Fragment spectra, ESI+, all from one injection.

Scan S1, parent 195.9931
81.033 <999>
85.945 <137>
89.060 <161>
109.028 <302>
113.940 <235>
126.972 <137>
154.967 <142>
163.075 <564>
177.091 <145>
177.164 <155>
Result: No confident formula. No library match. RT = 2.5 min

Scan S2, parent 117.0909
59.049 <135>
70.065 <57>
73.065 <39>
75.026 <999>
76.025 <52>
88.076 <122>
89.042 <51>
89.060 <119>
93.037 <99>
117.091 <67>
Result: Composition C6H13O2+; not identified further. This ion alone may not settle the call. Some main peaks are unassigned, so the spectrum may be mixed. RT = 2.5 min

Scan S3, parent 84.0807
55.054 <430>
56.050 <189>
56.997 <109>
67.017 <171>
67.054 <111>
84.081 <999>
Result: Likely formula C5H9N ([M+H]+, ion C5H10N+). RT = 2.5 min.
Annotated peaks: 84.081 precursor; 67.054 C5H7+ (loss of NH3); 56.050 C3H6N+ (loss of C2H4); 55.054 C4H7+ (loss of CH3N)
Structure candidates for C5H9N [M+H]+, most likely first: 0.38 1,2,3,6-Tetrahydropyridine, C1=CCNCC1; 0.13 1-Piperideine, C1=NCCCC1; 0.12 1-methyl-5-azabicyclo[2.1.0]pentane, CC12CCC1N2; 0.37 none of these

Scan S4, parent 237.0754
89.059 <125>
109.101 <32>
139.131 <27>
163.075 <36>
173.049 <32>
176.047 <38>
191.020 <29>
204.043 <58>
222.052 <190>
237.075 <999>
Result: Ion formula probably C12H13O5+. RT = 2.5 min.
Annotated peaks: 237.075 precursor; 222.052 C11H10O5+•; 176.047 C10H8O3+•; 163.075 C10H11O2+ (loss of C2H2O3); 89.059 C4H9O2+ (loss of C8H4O3)
Structure candidates for C12H12O5 [M+H]+, most likely first: 0.14 Stellatin, COc1cc2oc(C)cc(=O)c2c(O)c1OC; 0.09 4-hydroxy-7,8-dimethoxy-5-methylchromen-2-one, COc1cc(C)c2c(O)cc(=O)oc2c1OC; 0.09 6,7,8-trimethoxychromen-2-one, COc1cc2ccc(=O)oc2c(OC)c1OC; 0.06 7-hydroxy-5,6-dimethoxy-4-methylchromen-2-one, COc1c(O)cc2oc(=O)cc(C)c2c1OC; 0.62 none of these

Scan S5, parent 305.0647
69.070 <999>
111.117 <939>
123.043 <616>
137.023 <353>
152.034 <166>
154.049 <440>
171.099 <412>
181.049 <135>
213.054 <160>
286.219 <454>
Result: Likely formula C15H12O7 ([M+H]+, ion C15H13O7+). RT = 2.5 min

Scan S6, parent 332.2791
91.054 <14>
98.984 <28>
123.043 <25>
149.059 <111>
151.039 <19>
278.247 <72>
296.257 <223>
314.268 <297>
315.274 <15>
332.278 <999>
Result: Likely formula C18H37NO4 ([M+H]+, ion C18H38NO4+). RT = 2.6 min.
Annotated peaks: 332.278 precursor; 314.268 C18H36NO3+ (loss of H2O); 296.257 C18H34NO2+ (loss of 2 H2O); 278.247 C18H32NO+ (loss of 3 H2O); 123.043 C7H7O2+; 91.054 C7H7+

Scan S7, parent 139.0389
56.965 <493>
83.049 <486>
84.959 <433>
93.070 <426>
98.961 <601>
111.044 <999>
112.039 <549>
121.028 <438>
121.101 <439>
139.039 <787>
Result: Likely formula C7H6O3 ([M+H]+, ion C7H7O3+). RT = 2.6 min

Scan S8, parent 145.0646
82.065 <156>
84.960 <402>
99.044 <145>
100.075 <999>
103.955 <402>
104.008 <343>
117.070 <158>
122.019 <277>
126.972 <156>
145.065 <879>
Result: Ion formula probably C10H9O+. This ion alone may not settle the call. Some main peaks are unassigned, so the spectrum may be mixed. RT = 2.6 min

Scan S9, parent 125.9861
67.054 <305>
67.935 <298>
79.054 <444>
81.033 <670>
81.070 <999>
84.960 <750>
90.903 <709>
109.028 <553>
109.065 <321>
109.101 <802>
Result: No confident formula. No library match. RT = 2.6 min

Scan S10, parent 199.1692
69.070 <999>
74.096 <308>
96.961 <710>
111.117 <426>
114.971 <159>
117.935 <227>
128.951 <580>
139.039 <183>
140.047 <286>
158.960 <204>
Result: Likely formula C12H22O2 ([M+H]+, ion C12H23O2+). Some main peaks are unassigned, so the spectrum may be mixed. RT = 2.6 min

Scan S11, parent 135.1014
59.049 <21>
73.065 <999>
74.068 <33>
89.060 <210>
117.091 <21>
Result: Tentatively 2-(2-Ethoxyethoxy)ethanol, CCOCCOCCO or a related isomer (C6H14O3, [M+H]+). RT = 2.6 min.
Annotated peaks: 89.060 C4H9O2+ (loss of C2H6O); 73.065 C4H9O+ (loss of C2H6O2)
Structure candidates for C6H14O3 [M+H]+, most likely first: 0.48 2-(2-Ethoxyethoxy)ethanol, CCOCCOCCO; 0.52 none of these

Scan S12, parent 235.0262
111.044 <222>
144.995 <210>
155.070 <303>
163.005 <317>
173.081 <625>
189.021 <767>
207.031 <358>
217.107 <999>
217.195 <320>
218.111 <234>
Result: Mass differences fit CO to 207.031, CH2O2 to 189.021, SO3 to 155.070. Fragments with one fitting formula: 155.070 C8H11O3+, 111.044 C6H7O2+. No confident formula. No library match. RT = 2.6 min

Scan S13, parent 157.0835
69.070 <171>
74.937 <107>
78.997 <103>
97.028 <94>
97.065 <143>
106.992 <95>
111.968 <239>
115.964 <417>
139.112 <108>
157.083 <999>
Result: Ion formula probably C6H14NaO3+. A better scan would help confirm this. RT = 2.6 min

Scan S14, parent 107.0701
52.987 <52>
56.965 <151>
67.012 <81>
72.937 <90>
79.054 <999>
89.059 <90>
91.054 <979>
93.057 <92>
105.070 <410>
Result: Composition C4H11O3+; not identified further. A better scan would help confirm this. Some main peaks are unassigned, so the spectrum may be mixed. RT = 2.7 min

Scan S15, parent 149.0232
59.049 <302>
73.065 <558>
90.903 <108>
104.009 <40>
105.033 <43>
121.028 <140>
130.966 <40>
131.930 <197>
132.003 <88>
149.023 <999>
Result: Ion formula probably C8H5O3+. Possibly formed in the source. RT = 2.7 min

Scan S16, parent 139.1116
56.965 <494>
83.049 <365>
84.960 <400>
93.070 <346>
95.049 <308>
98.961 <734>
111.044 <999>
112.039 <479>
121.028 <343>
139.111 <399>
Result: Composition C9H15O+; not identified further. Some main peaks are unassigned, so the spectrum may be mixed. RT = 2.7 min

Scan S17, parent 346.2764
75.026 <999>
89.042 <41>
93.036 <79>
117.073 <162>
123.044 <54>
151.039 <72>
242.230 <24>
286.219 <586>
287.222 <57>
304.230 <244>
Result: Mass differences fit C3H6 to 304.230. Fragments with one fitting formula: 123.044 C7H7O2+. Tentative formulas, best first: C19H40NO2S+ (score 0.28, explains 69%). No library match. RT = 2.7 min

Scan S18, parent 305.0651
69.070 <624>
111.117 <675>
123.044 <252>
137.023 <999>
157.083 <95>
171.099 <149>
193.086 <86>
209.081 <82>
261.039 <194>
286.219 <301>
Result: Likely formula C15H12O7 ([M+H]+, ion C15H13O7+). RT = 2.7 min

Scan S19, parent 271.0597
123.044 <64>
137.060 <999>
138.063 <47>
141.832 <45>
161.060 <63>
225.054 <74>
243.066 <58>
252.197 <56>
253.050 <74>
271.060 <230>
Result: Composition C15H11O5+; not identified further. RT = 2.7 min

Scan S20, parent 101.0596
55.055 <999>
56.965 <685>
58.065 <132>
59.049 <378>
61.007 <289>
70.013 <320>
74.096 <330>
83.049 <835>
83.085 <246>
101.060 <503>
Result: Composition C5H9O2+; not identified further. Possibly formed in the source. RT = 2.7 min

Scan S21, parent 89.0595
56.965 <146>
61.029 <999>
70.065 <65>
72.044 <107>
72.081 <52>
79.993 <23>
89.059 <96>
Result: Tentatively Ethyl acetate, CCOC(C)=O or a related isomer (C4H8O2, [M+H]+). RT = 2.7 min.
Annotated peaks: 89.059 precursor; 61.029 C2H5O2+ (loss of C2H4)
Structure candidates for C4H8O2 [M+H]+, most likely first: 0.42 Ethyl acetate, CCOC(C)=O; 0.58 none of these

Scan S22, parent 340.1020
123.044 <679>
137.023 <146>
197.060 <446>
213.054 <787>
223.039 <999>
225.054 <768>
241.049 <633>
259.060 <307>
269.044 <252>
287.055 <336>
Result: Likely formula C15H14O8 ([M+NH4]+, ion C15H18NO8+). RT = 2.8 min.
Annotated peaks: 287.055 C15H11O6+ (loss of 2 H2O + NH3); 269.044 C15H9O5+ (loss of H9NO3); 259.060 C14H11O5+ (loss of CH7NO3); 241.049 C14H9O4+ (loss of CH9NO4); 225.054 C14H9O3+ (loss of CH9NO5); 213.054 C13H9O3+ (loss of C2H9NO5); 197.060 C13H9O2+ (loss of C2H9NO6); 137.023 C7H5O3+; 123.044 C7H7O2+

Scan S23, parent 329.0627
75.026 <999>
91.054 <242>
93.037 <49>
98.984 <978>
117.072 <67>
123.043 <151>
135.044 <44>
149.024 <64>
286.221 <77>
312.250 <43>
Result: Ion formula probably C15H14NaO7+. This ion alone may not settle the call. RT = 2.8 min.
Annotated peaks: 149.024 C8H5O3+ (loss of C7H9NaO4); 135.044 C8H7O2+ (loss of C7H7NaO5); 123.043 C7H7O2+; 91.054 C7H7+

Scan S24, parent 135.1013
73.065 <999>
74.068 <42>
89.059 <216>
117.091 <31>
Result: [M+H]+ of C6H14O3, probably 2-(2-Ethoxyethoxy)ethanol, CCOCCOCCO. RT = 2.8 min.
Annotated peaks: 89.059 C4H9O2+ (loss of C2H6O); 73.065 C4H9O+ (loss of C2H6O2)
Structure candidates for C6H14O3 [M+H]+, most likely first: 0.80 2-(2-Ethoxyethoxy)ethanol, CCOCCOCCO; 0.20 none of these

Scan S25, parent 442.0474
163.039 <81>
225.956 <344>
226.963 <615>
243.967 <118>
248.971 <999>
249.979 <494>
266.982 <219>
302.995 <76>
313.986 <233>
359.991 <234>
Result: Likely inorganic or metal-containing ion. RT = 2.8 min

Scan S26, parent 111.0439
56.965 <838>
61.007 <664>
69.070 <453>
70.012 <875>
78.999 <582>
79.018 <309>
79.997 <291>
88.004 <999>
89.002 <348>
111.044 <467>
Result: Composition C6H7O2+; not identified further. Possibly formed in the source. Some main peaks are unassigned, so the spectrum may be mixed. RT = 2.8 min

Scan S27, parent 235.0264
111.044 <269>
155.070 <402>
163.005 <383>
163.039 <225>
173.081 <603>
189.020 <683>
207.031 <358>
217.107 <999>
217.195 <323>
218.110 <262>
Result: Mass differences fit CO to 207.031, CH2O2 to 189.020, SO3 to 155.070. Fragments with one fitting formula: 155.070 C8H11O3+. No confident formula. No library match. RT = 2.8 min

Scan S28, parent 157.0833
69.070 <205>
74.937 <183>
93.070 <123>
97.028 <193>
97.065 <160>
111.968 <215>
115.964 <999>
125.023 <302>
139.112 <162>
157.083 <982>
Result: Ion formula probably C6H14NaO3+. A better scan would help confirm this. Some main peaks are unassigned, so the spectrum may be mixed. RT = 2.8 min

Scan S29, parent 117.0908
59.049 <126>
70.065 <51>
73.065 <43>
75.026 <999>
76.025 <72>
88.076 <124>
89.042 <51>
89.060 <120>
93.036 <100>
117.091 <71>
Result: Composition C6H13O2+; not identified further. Possibly formed in the source. Some main peaks are unassigned, so the spectrum may be mixed. RT = 2.8 min

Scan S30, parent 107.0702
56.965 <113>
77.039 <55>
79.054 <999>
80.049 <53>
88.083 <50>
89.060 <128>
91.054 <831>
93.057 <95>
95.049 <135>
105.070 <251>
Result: Composition C4H11O3+; not identified further. Some main peaks are unassigned, so the spectrum may be mixed. RT = 2.9 min

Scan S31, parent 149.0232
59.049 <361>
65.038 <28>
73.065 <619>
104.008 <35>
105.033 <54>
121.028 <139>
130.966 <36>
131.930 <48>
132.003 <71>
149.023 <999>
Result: Ion formula probably C8H5O3+. Possibly formed in the source. RT = 2.9 min

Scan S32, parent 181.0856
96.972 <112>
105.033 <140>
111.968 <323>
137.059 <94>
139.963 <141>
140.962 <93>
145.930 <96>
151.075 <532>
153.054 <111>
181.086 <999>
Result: Likely formula C10H12O3 ([M+H]+, ion C10H13O3+). RT = 2.9 min.
Annotated peaks: 181.086 precursor; 153.054 C8H9O3+ (loss of C2H4); 151.075 C9H11O2+ (loss of CH2O); 137.059 C8H9O2+ (loss of C2H4O); 105.033 C7H5O+ (loss of C3H8O2)

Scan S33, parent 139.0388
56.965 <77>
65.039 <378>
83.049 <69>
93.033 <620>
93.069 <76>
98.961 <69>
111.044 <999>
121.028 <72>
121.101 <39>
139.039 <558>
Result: Tentatively 3,4-Dihydroxybenzaldehyde, O=Cc1ccc(O)c(O)c1 or a related isomer (C7H6O3, [M+H]+). RT = 2.9 min.
Annotated peaks: 139.039 precursor; 121.028 C7H5O2+ (loss of H2O); 111.044 C6H7O2+ (loss of CO); 93.033 C6H5O+ (loss of CH2O2); 83.049 C5H7O+ (loss of C2O2); 65.039 C5H5+ (loss of C2H2O3)
Structure candidates for C7H6O3 [M+H]+, most likely first: 0.30 3,4-Dihydroxybenzaldehyde, O=Cc1ccc(O)c(O)c1; 0.06 2,3-Dihydroxybenzaldehyde, O=Cc1cccc(O)c1O; 0.04 2,5-Dihydroxybenzaldehyde, O=Cc1cc(O)ccc1O; 0.60 none of these

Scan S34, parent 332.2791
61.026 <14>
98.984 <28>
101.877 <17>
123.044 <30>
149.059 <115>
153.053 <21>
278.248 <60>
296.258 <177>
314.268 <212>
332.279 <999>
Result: Likely formula C18H37NO4 ([M+H]+, ion C18H38NO4+). RT = 2.9 min.
Annotated peaks: 332.279 precursor; 314.268 C18H36NO3+ (loss of H2O); 296.258 C18H34NO2+ (loss of 2 H2O); 278.248 C18H32NO+ (loss of 3 H2O); 123.044 C7H7O2+

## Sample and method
Organisms in the study include: Aspergillaceae sp., Meruliaceae sp.
Instrument: Q Exactive Plus
Preparation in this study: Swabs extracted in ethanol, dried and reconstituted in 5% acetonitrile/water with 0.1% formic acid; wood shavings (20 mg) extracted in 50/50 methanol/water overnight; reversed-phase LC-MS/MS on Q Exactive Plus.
Material: unwetted wood shavings
Extract: 50/50 methanol/water
Project: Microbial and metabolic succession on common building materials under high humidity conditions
Tags: metabolomics, built environment, wood
Accession: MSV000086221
